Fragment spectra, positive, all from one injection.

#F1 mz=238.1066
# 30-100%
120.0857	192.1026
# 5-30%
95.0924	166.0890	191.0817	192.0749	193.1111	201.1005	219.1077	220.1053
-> Ion C12H16NO4+, likely [M+H]+ of C12H15NO4; structure open. RT 2.8 min.

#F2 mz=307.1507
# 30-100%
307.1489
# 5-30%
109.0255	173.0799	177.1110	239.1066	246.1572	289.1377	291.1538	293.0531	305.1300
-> Best ion formula, uncertain: C15H24NaO5+. RT 2.9 min.

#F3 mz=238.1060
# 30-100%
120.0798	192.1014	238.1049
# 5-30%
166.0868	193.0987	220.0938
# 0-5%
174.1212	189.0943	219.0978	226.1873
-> [M+H]+ of C12H15NO4; best candidate, uncertain: N-lactoyl-phenylalanine, CC(O)C(=O)NC(Cc1ccccc1)C(=O)O. Class: Carboxylic acids and derivatives. A better scan would help confirm this. RT 2.8 min.
Annotated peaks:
- 120.0798 C8H10N+
- 166.0868 C9H12NO2+ (loss of C3H4O2)
- 192.1014 C11H14NO2+ (loss of CH2O2)
- 238.1049 C12H16NO4+ precursor
Ranked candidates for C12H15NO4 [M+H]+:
- N-lactoyl-phenylalanine, CC(O)C(=O)NC(Cc1ccccc1)C(=O)O: 0.57
- 3-hydroxypropionyl phenylalanine, O=C(CCO)NC(Cc1ccccc1)C(=O)O: 0.06
- not listed: 0.37

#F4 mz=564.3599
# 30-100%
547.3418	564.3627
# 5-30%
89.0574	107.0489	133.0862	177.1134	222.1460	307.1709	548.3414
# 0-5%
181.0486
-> Best ion formula, uncertain: C24H54NO13+. RT 2.9 min.

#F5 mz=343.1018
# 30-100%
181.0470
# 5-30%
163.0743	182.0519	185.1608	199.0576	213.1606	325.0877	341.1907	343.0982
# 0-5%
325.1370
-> Ion formula C15H19O9+; adduct and structure open. A better scan would help confirm this. Much of the strong signal is not assigned to this ion. RT 2.8 min.

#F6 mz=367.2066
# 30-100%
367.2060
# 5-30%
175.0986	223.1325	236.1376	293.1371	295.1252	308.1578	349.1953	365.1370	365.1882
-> Best ion formula, uncertain: C18H32NaO6+. A better scan would help confirm this. RT 3.1 min.

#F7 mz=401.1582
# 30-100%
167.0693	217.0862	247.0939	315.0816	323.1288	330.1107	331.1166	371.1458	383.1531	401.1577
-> Ion formula C22H25O7+; adduct and structure open. RT 3.1 min.

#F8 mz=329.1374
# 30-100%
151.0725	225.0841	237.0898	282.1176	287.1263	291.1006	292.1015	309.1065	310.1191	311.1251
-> Ion C19H21O5+, likely [M+H]+ of C19H20O5; structure open. Much of the strong signal is not assigned to this ion. RT 3.1 min.

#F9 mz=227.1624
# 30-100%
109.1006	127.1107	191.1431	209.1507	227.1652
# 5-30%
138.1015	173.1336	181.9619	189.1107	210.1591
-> Ion formula C13H23O3+; adduct and structure open. A better scan would help confirm this. RT 2.9 min.

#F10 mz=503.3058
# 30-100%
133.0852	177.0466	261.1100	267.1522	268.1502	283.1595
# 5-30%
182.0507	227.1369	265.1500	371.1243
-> Ion formula C22H47O12+; adduct and structure open. A better scan would help confirm this. Much of the strong signal is not assigned to this ion. RT 2.8 min.

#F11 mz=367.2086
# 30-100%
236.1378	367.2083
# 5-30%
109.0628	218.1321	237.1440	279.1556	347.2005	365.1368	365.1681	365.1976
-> Best ion formula, uncertain: C18H32NaO6+. A better scan would help confirm this. RT 2.9 min.

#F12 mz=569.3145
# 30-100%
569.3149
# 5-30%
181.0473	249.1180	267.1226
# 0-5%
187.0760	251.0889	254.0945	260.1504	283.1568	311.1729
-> Best ion formula, uncertain: C24H50NaO13+. This ion alone may not settle the call. RT 2.8 min.

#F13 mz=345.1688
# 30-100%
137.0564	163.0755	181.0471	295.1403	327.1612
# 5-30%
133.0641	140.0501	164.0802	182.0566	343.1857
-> Ion C20H25O5+, likely [M+H]+ of C20H24O5; structure open. Much of the strong signal is not assigned to this ion. RT 2.9 min.

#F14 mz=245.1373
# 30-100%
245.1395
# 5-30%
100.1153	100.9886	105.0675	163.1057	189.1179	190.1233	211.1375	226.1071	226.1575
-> Best ion formula, uncertain: C12H21O5+. A better scan would help confirm this. RT 2.9 min.

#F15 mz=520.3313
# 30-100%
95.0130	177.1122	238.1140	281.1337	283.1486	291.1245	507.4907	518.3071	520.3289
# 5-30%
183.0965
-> Best ion formula, uncertain: C22H50NO12+. A better scan would help confirm this. RT 2.8 min.

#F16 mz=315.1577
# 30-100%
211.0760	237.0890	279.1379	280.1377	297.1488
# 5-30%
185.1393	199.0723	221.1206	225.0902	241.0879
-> Ion C19H23O4+, likely [M+H]+ of C19H22O4; structure open. RT 2.7 min.
Annotated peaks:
- 211.0760 C14H11O2+
- 225.0902 C15H13O2+ (loss of C4H10O2)
- 237.0890 C16H13O2+ (loss of C3H10O2)
- 279.1379 C19H19O2+ (loss of 2 H2O)
- 297.1488 C19H21O3+ (loss of H2O)

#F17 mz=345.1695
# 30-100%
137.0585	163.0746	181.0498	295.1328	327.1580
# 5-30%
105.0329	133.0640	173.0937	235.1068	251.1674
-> Ion formula C20H25O5+; adduct and structure open. RT 3.0 min.
Annotated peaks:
- 105.0329 C7H5O+
- 133.0640 C9H9O+
- 137.0585 C8H9O2+
- 163.0746 C10H11O2+
- 181.0498 C9H9O4+
- 295.1328 C19H19O3+ (loss of CH6O2)
- 327.1580 C20H23O4+ (loss of H2O)
Ranked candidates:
- Secoisolariciresinol, COc1cc(CC(CO)C(CO)Cc2ccc(O)c(OC)c2)ccc1O as [M+H-H2O]+: 0.30
- 3,4-Divanillyltetrahydrofuran, COc1cc(CC2COCC2Cc2ccc(O)c(OC)c2)ccc1O as [M+H]+: 0.12
- not listed: 0.58

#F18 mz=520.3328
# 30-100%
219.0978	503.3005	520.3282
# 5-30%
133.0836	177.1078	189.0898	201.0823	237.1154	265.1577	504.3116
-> Ion formula C22H50NO12+; adduct and structure open. A better scan would help confirm this. RT 2.8 min.

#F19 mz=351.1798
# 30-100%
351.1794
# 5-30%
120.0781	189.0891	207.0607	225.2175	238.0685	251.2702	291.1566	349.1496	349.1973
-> Best ion formula, uncertain: C17H28NaO6+. This spectrum alone may not be enough to confirm it. RT 2.8 min.

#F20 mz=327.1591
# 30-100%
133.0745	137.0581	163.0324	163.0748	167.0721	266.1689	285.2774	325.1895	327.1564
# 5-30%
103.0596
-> Ion C20H23O4+, likely [M+H]+ of C20H22O4; structure open. Much of the strong signal is not assigned to this ion. RT 3.0 min.

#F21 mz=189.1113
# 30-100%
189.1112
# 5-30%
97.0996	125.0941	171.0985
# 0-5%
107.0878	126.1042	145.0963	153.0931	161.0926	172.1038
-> Ion formula C9H17O4+; adduct and structure open. A better scan would help confirm this. RT 3.1 min.

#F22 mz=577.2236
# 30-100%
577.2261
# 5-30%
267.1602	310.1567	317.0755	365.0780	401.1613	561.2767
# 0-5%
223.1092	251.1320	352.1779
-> Best ion formula, uncertain: C27H38NaO12+. A better scan would help confirm this. RT 3.0 min.
Annotated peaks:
- 223.1092 C14H16NaO+
- 267.1602 C15H23O4+
- 401.1613 C22H25O7+
- 577.2261 C27H38NaO12+ precursor
Ranked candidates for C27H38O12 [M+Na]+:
- Ssioriside, COc1cc(CC(CO)C(COC2OCC(O)C(O)C2O)Cc2cc(OC)c(O)c(OC)c2)cc(OC)c1O: 0.27
- not listed: 0.73

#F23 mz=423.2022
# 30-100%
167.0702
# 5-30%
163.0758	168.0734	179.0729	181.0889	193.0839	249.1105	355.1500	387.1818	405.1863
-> Ion C22H31O8+, likely [M+H]+ of C22H30O8; structure open. A better scan would help confirm this. RT 2.9 min.
Annotated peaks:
- 163.0758 C10H11O2+
- 167.0702 C9H11O3+
- 249.1105 C14H17O4+
- 387.1818 C22H27O6+ (loss of 2 H2O)
Ranked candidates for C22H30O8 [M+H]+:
- 5,5'-Dimethoxysecoisolariciresinol, COc1cc(CC(CO)C(CO)Cc2cc(OC)c(O)c(OC)c2)cc(OC)c1O: 0.27
- not listed: 0.73

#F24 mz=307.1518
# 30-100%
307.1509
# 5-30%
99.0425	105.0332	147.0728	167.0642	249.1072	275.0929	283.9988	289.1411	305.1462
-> Best ion formula, uncertain: C17H23O5+. A better scan would help confirm this. RT 2.9 min.

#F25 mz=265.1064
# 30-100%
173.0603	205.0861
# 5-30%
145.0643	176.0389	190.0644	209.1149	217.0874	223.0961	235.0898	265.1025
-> Ion C14H17O5+, likely [M+H]+ of C14H16O5; structure open. A better scan would help confirm this. RT 3.1 min.
Annotated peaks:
- 145.0643 C10H9O+
- 173.0603 C11H9O2+ (loss of C3H8O3)
- 205.0861 C12H13O3+ (loss of C2H4O2)
- 217.0874 C13H13O3+ (loss of CH4O2)
- 223.0961 C12H15O4+ (loss of C2H2O)
Ranked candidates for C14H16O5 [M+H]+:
- COC1=CC(=O)C2CC=CC(CC(=O)O)C2(C)C1=O: 0.16
- COC(=O)C1CC(=O)c2c(OC)ccc(OC)c2C1: 0.04
- COc1ccc(OC)c2c1CC(CC(=O)O)CC2=O: 0.03
- not listed: 0.77

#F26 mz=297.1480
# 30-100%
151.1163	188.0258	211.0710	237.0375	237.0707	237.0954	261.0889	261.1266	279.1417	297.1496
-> Best ion formula, uncertain: C19H21O3+. Much of the strong signal is not assigned to this ion. RT 2.8 min.

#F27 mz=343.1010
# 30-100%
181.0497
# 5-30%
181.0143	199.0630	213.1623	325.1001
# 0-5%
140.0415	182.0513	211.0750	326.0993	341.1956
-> Ion C15H19O9+, likely [M+H]+ of C15H18O9; structure open. A better scan would help confirm this. RT 2.8 min.
Annotated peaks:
- 181.0143 C8H5O5+
- 181.0497 C9H9O4+

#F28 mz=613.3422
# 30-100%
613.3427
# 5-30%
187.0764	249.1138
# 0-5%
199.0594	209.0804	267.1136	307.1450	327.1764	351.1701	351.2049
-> [M+Na]+ of C26H54O14; best candidate, uncertain: HO-PEG13-OH, OCCOCCOCCOCCOCCOCCOCCOCCOCCOCCOCCOCCOCCO. This ion alone may not settle the call. RT 2.9 min.
Annotated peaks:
- 187.0764 C12H11O2+
- 199.0594 C9H11O5+
- 209.0804 C11H13O4+
- 249.1138 C14H17O4+
- 613.3427 C26H54NaO14+ precursor

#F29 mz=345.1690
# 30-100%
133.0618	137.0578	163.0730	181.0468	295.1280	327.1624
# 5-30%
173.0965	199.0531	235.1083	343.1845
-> Ion C20H25O5+, likely [M+H]+ of C20H24O5; structure open. Much of the strong signal is not assigned to this ion. RT 3.0 min.

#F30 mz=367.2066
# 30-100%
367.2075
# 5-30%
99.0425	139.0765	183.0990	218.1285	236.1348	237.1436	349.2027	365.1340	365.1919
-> Best ion formula, uncertain: C18H32NaO6+. A better scan would help confirm this. RT 3.1 min.

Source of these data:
Organism: Homo sapiens
Acquired on: maXis
Study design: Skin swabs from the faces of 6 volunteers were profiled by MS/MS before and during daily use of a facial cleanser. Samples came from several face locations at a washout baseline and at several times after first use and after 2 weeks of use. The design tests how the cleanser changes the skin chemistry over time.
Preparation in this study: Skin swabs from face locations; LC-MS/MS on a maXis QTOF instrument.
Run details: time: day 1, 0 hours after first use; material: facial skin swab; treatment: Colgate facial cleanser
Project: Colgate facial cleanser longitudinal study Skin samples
